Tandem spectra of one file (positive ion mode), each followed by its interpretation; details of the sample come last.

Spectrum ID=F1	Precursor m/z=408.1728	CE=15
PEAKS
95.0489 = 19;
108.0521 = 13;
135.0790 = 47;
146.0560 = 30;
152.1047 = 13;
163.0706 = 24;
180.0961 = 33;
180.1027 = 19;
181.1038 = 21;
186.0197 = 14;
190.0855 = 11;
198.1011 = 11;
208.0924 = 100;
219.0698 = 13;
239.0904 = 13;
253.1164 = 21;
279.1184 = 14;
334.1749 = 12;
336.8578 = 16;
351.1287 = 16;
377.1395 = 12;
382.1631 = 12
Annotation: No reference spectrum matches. No formula scored well. Precursor loses C2H2O3 to 334.1749. tR 503 s.

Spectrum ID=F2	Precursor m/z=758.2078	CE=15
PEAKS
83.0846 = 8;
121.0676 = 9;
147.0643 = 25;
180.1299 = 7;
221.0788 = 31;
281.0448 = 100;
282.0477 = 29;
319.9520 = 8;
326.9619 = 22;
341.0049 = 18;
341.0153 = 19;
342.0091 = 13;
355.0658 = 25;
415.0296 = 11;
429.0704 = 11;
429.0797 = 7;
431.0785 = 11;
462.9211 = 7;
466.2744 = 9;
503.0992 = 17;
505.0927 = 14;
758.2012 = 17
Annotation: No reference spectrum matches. Ranked ion formulas (unconfirmed): C32H40NO20+ (score 0.17, explains 93%). Small ions: 83.0846 C6H11+. tR 520 s.

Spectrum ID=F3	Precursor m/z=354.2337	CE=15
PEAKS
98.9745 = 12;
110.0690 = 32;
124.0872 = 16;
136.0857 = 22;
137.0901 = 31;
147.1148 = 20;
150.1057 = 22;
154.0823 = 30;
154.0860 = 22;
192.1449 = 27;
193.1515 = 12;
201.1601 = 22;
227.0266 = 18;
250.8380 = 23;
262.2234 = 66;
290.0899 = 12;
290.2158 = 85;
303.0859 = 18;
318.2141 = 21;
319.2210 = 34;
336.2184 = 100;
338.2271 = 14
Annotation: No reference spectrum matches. No formula scored well. Precursor loses 2 H2O to 318.2141, CH2O2 + H2O to 290.2158. tR 504 s.

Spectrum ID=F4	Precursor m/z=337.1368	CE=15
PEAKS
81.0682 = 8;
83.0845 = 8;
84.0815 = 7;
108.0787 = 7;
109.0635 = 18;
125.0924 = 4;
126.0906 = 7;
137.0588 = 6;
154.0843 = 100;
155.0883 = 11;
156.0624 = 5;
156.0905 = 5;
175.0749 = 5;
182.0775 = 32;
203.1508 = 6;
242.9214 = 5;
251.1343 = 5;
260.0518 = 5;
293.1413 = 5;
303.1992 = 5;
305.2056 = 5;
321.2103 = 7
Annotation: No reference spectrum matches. No formula scored well. Small ions: 84.0815 C5H10N+, 83.0845 C6H11+. tR 505 s.

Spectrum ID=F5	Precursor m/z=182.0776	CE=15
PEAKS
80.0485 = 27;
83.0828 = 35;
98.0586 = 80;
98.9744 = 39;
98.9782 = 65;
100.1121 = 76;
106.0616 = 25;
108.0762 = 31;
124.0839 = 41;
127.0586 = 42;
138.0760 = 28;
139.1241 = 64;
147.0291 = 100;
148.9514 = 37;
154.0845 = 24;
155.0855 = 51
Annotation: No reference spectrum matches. No formula scored well. Precursor loses C2H2O3 to 108.0762. tR 507 s.

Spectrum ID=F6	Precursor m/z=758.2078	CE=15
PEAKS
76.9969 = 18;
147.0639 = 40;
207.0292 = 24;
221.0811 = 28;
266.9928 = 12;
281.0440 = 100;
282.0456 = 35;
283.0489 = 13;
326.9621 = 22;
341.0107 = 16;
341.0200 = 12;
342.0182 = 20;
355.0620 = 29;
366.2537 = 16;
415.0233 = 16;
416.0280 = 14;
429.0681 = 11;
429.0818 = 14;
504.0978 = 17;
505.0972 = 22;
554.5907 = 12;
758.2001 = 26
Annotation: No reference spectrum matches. Ranked ion formulas (unconfirmed): C39H36NO15+ (score 0.16, explains 92%); C32H40NO20+ (score 0.12, explains 92%). tR 520 s.

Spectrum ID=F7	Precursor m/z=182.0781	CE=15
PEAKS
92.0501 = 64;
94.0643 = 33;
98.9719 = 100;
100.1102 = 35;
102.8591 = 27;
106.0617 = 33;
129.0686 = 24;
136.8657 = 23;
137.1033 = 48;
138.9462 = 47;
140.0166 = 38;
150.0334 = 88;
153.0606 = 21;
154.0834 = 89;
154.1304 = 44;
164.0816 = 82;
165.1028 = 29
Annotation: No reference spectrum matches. No formula scored well. Precursor loses CO to 154.0834. tR 517 s.

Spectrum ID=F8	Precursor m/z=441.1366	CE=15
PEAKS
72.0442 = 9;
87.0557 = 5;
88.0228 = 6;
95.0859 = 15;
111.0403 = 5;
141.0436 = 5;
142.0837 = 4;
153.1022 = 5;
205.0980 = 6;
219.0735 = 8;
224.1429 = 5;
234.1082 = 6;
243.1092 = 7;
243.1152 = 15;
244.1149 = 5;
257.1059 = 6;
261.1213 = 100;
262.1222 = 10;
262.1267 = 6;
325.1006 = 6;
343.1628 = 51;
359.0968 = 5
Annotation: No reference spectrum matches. No formula scored well. Precursor loses H3PO4 to 343.1628. Small ions: 95.0859 C7H11+, 72.0442 C3H6NO+. tR 517 s.

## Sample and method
Acquired on: Waters SYNAPT G2-S
